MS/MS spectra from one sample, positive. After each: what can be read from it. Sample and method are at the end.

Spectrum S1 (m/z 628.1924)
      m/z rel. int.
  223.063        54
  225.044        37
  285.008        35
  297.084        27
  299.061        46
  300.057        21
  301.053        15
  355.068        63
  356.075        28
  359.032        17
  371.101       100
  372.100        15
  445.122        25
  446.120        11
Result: Reads as siloxane background ion. (p = 0.95). Retention 8.8 min.

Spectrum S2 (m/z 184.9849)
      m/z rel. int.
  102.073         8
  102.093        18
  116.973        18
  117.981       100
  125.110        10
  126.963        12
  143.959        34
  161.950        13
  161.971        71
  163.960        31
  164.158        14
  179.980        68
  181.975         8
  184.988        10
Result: Reads as inorganic or metal-containing ion. (p = 0.80). Retention 11.2 min.

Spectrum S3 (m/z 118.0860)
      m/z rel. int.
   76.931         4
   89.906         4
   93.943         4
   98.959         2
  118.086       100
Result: Ion formula probably C5H12NO2+. Retention 10.8 min.

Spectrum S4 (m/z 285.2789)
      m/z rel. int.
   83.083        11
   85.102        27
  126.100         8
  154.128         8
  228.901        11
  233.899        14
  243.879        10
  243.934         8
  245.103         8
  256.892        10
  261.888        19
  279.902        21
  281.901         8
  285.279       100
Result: Ion formula probably C18H37O2+. Retention 8.7 min.

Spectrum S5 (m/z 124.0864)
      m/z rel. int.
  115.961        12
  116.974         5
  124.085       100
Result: Ion formula probably C6H10N3+. A better scan would help confirm this. Retention 9.2 min.

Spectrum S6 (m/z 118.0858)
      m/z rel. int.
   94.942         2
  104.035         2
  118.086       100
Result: Ion formula probably C5H12NO2+. A better scan would help confirm this. Retention 10.2 min.

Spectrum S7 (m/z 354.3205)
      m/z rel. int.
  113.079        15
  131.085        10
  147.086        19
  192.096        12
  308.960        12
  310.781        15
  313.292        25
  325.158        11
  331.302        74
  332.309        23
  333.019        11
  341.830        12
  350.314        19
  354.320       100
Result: By mass alone: 131.085 C10H11+. Retention 8.2 min.

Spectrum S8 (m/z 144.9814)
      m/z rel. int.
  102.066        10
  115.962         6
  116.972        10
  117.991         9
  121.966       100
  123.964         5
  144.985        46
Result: Reads as inorganic or metal-containing ion. (p = 0.80). Retention 10.4 min.

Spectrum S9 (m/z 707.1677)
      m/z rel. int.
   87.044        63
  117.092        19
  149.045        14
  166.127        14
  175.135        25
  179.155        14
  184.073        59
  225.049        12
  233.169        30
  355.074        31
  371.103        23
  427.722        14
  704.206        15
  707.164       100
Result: By mass alone: 117.092 C6H13O2+, 87.044 C4H7O2+. Retention 10.0 min.

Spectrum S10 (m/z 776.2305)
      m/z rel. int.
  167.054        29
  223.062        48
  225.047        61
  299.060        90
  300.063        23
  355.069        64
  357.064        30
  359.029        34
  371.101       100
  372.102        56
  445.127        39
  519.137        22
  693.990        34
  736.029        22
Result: Reads as siloxane background ion. A better scan would help confirm this. (p = 0.93). Retention 10.9 min.

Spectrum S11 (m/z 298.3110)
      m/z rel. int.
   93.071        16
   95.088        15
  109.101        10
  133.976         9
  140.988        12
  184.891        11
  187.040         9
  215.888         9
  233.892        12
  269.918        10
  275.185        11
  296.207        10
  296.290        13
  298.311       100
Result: Ion formula probably C19H40NO+. Retention 9.6 min.

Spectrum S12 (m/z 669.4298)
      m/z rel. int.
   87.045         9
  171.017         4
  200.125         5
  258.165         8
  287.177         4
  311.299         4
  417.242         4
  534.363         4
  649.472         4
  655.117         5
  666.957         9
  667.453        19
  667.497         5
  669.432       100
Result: By mass alone: 87.045 C4H7O2+. Retention 9.3 min.

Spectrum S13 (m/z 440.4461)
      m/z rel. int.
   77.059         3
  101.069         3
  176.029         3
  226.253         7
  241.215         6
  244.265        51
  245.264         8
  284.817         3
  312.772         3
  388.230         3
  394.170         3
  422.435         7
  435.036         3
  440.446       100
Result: Precursor loses H2O to 422.435. Ion formula probably C28H58NO2+. (p = 0.82). Retention 11.2 min.

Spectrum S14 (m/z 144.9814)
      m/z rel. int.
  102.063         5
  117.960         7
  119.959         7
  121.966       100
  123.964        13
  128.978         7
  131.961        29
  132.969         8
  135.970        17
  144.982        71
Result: Reads as inorganic or metal-containing ion. (p = 0.80). Retention 11.0 min.

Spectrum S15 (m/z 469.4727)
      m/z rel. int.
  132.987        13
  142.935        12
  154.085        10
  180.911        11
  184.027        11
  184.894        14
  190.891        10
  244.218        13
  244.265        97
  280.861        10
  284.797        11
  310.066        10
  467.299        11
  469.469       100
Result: Candidate ion formulas, none certain: C29H61N2O2+ (score 0.10, explains 28%). Retention 11.0 min.

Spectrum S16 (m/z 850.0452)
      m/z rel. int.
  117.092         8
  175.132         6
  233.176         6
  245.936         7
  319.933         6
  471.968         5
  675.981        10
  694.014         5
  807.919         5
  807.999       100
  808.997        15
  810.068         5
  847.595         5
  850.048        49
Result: Precursor loses C3H6 to 807.999. By mass alone: 117.092 C6H13O2+. Retention 10.7 min.

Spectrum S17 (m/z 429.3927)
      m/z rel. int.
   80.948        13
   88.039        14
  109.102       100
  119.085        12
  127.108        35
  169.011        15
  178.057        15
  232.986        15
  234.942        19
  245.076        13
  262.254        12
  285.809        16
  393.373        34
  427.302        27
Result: Precursor loses 2 H2O to 393.373. Ion formula probably C26H53O4+. Much of the strong signal is not assigned to this ion. Retention 9.1 min.

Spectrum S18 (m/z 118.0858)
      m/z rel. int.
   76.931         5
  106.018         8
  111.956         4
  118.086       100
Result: Ion formula probably C5H12NO2+. Retention 9.7 min.

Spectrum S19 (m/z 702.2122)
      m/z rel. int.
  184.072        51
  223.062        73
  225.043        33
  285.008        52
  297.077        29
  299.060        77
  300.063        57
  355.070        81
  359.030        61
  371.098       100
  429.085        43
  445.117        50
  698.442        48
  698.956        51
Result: Reads as siloxane background ion. (p = 0.95). Retention 10.0 min.

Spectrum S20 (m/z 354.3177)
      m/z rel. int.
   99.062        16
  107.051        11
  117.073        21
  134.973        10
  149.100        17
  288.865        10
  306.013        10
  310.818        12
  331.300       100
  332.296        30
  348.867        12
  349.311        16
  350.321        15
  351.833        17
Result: Unassigned. Retention 8.8 min.

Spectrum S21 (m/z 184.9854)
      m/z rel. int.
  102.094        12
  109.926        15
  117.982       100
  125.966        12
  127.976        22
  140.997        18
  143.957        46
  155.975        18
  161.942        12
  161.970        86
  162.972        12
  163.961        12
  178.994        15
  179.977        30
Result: Reads as inorganic or metal-containing ion. (p = 0.80). Retention 7.9 min.

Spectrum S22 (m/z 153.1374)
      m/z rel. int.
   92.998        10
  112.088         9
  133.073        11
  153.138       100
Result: Ion formula probably C9H17N2+. A better scan would help confirm this. Retention 11.2 min.

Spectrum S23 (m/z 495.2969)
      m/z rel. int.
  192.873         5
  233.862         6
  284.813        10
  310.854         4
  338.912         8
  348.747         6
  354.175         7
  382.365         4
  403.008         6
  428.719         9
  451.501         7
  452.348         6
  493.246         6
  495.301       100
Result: Ion formula probably C29H45NaO3P+. Another ion of the same compound would help confirm this. Retention 9.3 min.

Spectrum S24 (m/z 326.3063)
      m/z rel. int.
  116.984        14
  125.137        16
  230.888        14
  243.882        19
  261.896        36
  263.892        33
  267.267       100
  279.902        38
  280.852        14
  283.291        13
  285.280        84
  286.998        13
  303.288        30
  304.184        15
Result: Composition C20H40NO2+; not identified further. Much of the strong signal is not assigned to this ion. Retention 8.7 min.

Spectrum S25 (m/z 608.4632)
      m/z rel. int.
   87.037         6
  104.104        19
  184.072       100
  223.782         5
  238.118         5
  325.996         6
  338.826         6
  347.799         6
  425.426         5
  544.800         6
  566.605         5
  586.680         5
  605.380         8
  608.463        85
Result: Fragments: 238.118 C9H21NO4P+, 184.072 C5H15NO4P+. C32H67NO7P+; most likely C32H66NO7P as [M+H]+. No structure assigned. Class: Glycerophospholipids. (p = 0.96). Retention 9.1 min.

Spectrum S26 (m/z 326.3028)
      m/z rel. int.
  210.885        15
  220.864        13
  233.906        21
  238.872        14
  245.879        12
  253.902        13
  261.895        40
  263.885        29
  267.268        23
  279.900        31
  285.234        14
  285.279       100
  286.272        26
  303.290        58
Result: Composition C20H40NO2+; not identified further. A better scan would help confirm this. Much of the strong signal is not assigned to this ion. Retention 8.7 min.

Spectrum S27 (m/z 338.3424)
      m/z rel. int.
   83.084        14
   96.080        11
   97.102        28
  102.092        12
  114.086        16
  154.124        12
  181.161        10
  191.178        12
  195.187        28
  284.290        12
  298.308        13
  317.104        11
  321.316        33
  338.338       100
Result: Precursor loses NH3 to 321.316. By mass alone: 154.124 C9H16NO+, 97.102 C7H13+, 83.084 C6H11+. Retention 9.1 min.

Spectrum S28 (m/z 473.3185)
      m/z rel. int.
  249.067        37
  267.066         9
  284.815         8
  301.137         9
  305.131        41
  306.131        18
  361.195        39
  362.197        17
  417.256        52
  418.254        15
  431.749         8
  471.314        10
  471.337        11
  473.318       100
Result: Precursor loses C4H8 to 417.256. Assigned ions: 417.256 C25H38O3P+, 361.195 C21H30O3P+, 305.131 C17H22O3P+. Ion formula probably C29H46O3P+. (p = 0.55). Retention 9.3 min.

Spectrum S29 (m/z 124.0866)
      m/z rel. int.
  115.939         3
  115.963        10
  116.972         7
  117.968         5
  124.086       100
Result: Ion formula probably C6H10N3+. Retention 10.3 min.

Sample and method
Organism or sample type: Mus musculus
Instrument: Bruker impact HD (Q-TOF)
Preparation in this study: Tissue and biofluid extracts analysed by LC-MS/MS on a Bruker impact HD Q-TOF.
Study design: Metabolomics of maternal and fetal tissues and biofluids in a mouse maternal immune stimulation (MIA) model at embryonic day 17.5. Dams were injected with saline or poly(I:C), and many organs were sampled to study the fetomaternal metabolome and the microbiome's role.
Time: embryonic day 17.5
Treatment: poly(I:C) (maternal immune stimulation)
Data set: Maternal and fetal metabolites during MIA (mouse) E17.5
